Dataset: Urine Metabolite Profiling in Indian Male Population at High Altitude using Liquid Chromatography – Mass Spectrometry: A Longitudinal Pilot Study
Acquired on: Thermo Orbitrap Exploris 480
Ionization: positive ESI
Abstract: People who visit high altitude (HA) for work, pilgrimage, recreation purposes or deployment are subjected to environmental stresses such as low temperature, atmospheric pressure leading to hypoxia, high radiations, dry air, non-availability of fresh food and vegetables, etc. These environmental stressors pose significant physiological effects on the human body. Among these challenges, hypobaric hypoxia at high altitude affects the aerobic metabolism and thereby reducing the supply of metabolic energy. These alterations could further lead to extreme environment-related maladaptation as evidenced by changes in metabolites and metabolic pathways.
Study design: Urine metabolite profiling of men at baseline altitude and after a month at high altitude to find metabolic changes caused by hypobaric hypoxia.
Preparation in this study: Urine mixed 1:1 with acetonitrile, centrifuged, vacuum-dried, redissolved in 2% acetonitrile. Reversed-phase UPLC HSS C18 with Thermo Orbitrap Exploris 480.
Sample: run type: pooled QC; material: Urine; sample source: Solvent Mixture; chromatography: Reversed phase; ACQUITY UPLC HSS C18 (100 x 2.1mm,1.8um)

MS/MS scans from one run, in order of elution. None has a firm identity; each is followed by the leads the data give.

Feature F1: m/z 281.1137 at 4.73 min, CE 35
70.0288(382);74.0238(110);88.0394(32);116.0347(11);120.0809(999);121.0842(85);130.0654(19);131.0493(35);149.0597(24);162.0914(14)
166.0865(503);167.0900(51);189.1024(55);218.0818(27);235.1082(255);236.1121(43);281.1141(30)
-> [M+H]+ of C13H16N2O5; best candidate, uncertain: beta-aspartyl-phenylalanine, NC(CC(=O)NC(Cc1ccccc1)C(=O)O)C(=O)O. (p = 0.62).
Assigned peaks: m/z 70.0288 C3H4NO+; m/z 74.0238 C2H4NO2+; m/z 120.0809 C8H10N+; m/z 166.0865 C9H12NO2+; m/z 189.1024 C11H13N2O+ (loss of C2H4O4); m/z 235.1082 C12H15N2O3+ (loss of CH2O2); m/z 281.1141 C13H17N2O5+ (precursor)
Candidates for C13H16N2O5 [M+H]+, with the chance of each: beta-aspartyl-phenylalanine, NC(CC(=O)NC(Cc1ccccc1)C(=O)O)C(=O)O 0.62; Asp-Phe, NC(CC(=O)O)C(=O)NC(Cc1ccccc1)C(=O)O 0.05; something else 0.33

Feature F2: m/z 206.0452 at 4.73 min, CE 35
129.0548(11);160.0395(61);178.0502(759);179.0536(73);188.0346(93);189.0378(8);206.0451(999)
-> [M+H]+ of C10H7NO4; a weak lead is xanthurenic acid, O=C(O)c1cc(O)c2cccc(O)c2n1 or something close to it. Likely class: Quinolines and derivatives. (p = 0.54).
Assigned peaks: m/z 160.0395 C9H6NO2+ (loss of CH2O2); m/z 178.0502 C9H8NO3+ (loss of CO); m/z 188.0346 C10H6NO3+ (loss of H2O); m/z 206.0451 C10H8NO4+ (precursor)
Candidates for C10H7NO4 [M+H]+, with the chance of each: xanthurenic acid, O=C(O)c1cc(O)c2cccc(O)c2n1 0.38; something else 0.62

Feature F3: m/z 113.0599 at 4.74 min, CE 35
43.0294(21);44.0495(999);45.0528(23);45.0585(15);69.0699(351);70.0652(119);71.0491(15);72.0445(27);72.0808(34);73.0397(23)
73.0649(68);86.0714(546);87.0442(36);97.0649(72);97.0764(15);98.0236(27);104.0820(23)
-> Mass differences fit CO2 to 69.0699. Fragments with one fitting formula: 97.0649 C6H9O+, 73.0649 C4H9O+, 69.0699 C5H9+, 44.0495 C2H6N+.

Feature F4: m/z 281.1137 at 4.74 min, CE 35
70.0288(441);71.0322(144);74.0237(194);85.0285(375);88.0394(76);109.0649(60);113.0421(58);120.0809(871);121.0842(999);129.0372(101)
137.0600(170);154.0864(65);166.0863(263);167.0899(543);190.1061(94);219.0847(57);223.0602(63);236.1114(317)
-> Ion formula C13H17N2O5+; adduct and structure open. (p = 1.00).
Assigned peaks: m/z 70.0288 C3H4NO+; m/z 74.0237 C2H4NO2+; m/z 85.0285 C4H5O2+; m/z 88.0394 C3H6NO2+; m/z 109.0649 C7H9O+; m/z 120.0809 C8H10N+; m/z 137.0600 C8H9O2+; m/z 154.0864 C8H12NO2+; m/z 166.0863 C9H12NO2+; m/z 223.0602 C11H11O5+ (loss of C2H6N2)

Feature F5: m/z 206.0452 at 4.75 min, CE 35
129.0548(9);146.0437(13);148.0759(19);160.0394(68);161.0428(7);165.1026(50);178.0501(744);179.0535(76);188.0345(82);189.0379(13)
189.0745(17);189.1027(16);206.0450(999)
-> [M+H]+ of C10H7NO4; a weak lead is xanthurenic acid, O=C(O)c1cc(O)c2cccc(O)c2n1 or something close to it. Likely class: Quinolines and derivatives. (p = 0.54).
Assigned peaks: m/z 160.0394 C9H6NO2+ (loss of CH2O2); m/z 178.0501 C9H8NO3+ (loss of CO); m/z 188.0345 C10H6NO3+ (loss of H2O); m/z 206.0450 C10H8NO4+ (precursor)
Candidates for C10H7NO4 [M+H]+, with the chance of each: xanthurenic acid, O=C(O)c1cc(O)c2cccc(O)c2n1 0.38; something else 0.62

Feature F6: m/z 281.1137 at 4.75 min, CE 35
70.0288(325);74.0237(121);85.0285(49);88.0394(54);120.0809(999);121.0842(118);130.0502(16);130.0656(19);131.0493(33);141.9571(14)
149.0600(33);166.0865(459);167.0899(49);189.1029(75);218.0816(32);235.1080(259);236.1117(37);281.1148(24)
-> [M+H]+ of C13H16N2O5; best candidate, uncertain: beta-aspartyl-phenylalanine, NC(CC(=O)NC(Cc1ccccc1)C(=O)O)C(=O)O. (p = 0.62).
Assigned peaks: m/z 70.0288 C3H4NO+; m/z 74.0237 C2H4NO2+; m/z 85.0285 C4H5O2+; m/z 88.0394 C3H6NO2+; m/z 120.0809 C8H10N+; m/z 166.0865 C9H12NO2+; m/z 189.1029 C11H13N2O+ (loss of C2H4O4); m/z 235.1080 C12H15N2O3+ (loss of CH2O2); m/z 281.1148 C13H17N2O5+ (precursor)
Candidates for C13H16N2O5 [M+H]+, with the chance of each: beta-aspartyl-phenylalanine, NC(CC(=O)NC(Cc1ccccc1)C(=O)O)C(=O)O 0.62; Asp-Phe, NC(CC(=O)O)C(=O)NC(Cc1ccccc1)C(=O)O 0.05; something else 0.33

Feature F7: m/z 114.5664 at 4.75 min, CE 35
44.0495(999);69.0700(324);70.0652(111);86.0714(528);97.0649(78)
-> No confident match or formula.

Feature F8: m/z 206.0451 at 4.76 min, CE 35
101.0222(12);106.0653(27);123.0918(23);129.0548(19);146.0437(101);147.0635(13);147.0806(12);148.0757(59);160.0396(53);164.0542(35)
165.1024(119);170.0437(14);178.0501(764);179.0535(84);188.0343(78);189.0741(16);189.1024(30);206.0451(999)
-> Likely formula C10H7NO4 ([M+H]+, ion C10H8NO4+). A better scan would help confirm this. (p = 0.91).
Assigned peaks: m/z 160.0396 C9H6NO2+ (loss of CH2O2); m/z 178.0501 C9H8NO3+ (loss of CO); m/z 188.0343 C10H6NO3+ (loss of H2O); m/z 206.0451 C10H8NO4+ (precursor)
